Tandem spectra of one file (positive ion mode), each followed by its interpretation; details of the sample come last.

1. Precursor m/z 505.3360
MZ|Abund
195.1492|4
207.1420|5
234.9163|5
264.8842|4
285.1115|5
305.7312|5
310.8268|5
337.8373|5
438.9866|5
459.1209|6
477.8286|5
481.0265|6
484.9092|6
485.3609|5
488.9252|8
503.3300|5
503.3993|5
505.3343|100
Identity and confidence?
Ion formula probably C26H49O9+. This scan alone may not settle the call. tR 260 s.

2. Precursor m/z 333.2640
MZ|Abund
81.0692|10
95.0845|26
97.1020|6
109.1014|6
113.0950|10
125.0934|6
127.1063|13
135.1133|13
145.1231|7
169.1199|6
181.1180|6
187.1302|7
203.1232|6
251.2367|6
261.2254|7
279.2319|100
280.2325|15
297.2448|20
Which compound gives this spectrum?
C18H37O5+; most likely C18H36O5 as [M+H]+. No structure assigned. This scan alone may not settle the call. tR 284 s.
Peak assignments: 279.2319 C18H31O2+ (loss of 3 H2O); 251.2367 C17H31O+ (loss of CH6O4); 113.0950 C7H13O+; 109.1014 C8H13+; 97.1020 C7H13+; 95.0845 C7H11+; 81.0692 C6H9+

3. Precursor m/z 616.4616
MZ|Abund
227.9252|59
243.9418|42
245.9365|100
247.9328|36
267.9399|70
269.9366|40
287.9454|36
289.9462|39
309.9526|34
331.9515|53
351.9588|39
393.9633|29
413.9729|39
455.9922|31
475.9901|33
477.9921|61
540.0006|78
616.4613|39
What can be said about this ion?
Ion formula probably C30H66NO11+. This scan alone may not settle the call. Much of the strong signal is not assigned to this ion. tR 298 s.

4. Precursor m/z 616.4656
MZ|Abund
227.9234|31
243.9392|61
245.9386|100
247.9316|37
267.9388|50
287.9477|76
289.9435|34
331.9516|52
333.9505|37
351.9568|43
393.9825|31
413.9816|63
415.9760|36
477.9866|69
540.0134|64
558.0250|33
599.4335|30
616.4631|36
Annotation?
Ion formula probably C30H66NO11+. This scan alone may not settle the call. Much of the strong signal is not assigned to this ion. tR 299 s.

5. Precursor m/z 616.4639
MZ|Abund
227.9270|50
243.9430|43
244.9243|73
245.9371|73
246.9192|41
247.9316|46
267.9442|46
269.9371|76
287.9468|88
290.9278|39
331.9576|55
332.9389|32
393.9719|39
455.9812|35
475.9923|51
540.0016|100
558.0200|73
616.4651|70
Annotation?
Ion formula probably C30H66NO11+. This scan alone may not settle the call. Much of the strong signal is not assigned to this ion. tR 299 s.

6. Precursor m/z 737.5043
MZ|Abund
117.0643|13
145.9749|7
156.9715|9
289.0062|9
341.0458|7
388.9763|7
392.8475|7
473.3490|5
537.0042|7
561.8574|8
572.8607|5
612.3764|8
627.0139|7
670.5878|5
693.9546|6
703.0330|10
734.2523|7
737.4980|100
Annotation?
Ion formula probably C36H74NaO13+. Another ion of the same compound would help confirm this. tR 330 s.

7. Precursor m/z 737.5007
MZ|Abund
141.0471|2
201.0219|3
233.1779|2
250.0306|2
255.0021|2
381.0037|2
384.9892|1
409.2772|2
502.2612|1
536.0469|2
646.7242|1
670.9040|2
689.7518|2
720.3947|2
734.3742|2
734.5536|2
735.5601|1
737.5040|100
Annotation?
Ion formula C36H74NaO13+; adduct and structure open. Another ion of the same compound would help confirm this. tR 332 s.

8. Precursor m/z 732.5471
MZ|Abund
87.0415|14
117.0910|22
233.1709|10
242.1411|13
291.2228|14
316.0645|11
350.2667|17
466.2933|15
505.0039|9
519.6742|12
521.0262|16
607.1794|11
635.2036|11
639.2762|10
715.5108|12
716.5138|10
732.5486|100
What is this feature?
Ion formula probably C36H78NO13+. This scan alone may not settle the call. tR 332 s.

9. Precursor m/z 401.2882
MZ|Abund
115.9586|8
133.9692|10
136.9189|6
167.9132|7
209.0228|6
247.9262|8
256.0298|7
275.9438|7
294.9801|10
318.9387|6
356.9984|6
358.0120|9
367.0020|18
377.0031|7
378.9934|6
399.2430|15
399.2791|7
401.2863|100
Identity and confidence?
Ion formula C20H42NaO6+; adduct and structure open. Another ion of the same compound would help confirm this. tR 339 s.

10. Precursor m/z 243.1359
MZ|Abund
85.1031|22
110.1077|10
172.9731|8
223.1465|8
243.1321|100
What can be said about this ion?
Ion formula probably C14H20NaO2+. This scan alone may not settle the call. tR 341 s.

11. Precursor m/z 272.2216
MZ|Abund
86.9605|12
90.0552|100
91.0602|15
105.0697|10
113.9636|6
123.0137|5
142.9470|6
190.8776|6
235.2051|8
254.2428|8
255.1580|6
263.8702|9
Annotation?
C15H30NO3+; most likely C15H29NO3 as [M+H]+. No structure assigned. tR 342 s.
Candidates for C15H29NO3 [M+H]+, with the chance of each: 19% N-Dodecanoyl-N-methylglycine, CCCCCCCCCCCC(=O)N(C)CC(=O)O; 3% 2-(dodecanoylamino)propanoic acid, CCCCCCCCCCCC(=O)NC(C)C(=O)O; 78% other
Peak assignments: 105.0697 C8H9+; 90.0552 C3H8NO2+

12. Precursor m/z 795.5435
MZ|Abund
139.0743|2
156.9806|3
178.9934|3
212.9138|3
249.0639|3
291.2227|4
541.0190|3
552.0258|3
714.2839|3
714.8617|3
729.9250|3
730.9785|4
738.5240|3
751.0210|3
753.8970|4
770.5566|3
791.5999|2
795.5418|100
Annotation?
Ion formula probably C39H80NaO14+. Another ion of the same compound would help confirm this. tR 346 s.

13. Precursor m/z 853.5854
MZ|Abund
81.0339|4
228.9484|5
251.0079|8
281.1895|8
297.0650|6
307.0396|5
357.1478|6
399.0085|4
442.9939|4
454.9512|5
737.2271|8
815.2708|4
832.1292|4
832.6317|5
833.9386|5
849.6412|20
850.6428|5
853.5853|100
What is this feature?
Ion formula probably C42H86NaO15+. Another ion of the same compound would help confirm this. tR 362 s.

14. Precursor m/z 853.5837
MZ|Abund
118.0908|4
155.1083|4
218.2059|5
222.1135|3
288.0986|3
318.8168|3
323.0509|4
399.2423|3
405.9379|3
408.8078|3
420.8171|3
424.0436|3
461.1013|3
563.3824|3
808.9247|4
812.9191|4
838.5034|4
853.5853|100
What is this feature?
Ion formula probably C42H86NaO15+. Another ion of the same compound would help confirm this. tR 363 s.

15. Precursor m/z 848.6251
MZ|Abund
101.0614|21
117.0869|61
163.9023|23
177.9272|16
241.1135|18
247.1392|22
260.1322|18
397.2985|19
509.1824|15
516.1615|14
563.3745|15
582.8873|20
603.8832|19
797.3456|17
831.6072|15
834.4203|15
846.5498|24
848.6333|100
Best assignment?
Ion formula probably C42H90NO15+. This scan alone may not settle the call. Much of the strong signal is not assigned to this ion. tR 364 s.

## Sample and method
MS platform: maXis
Study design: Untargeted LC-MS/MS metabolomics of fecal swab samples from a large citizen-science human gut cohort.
Sample: run type: blank
Data set: AmericanGut3K dataset
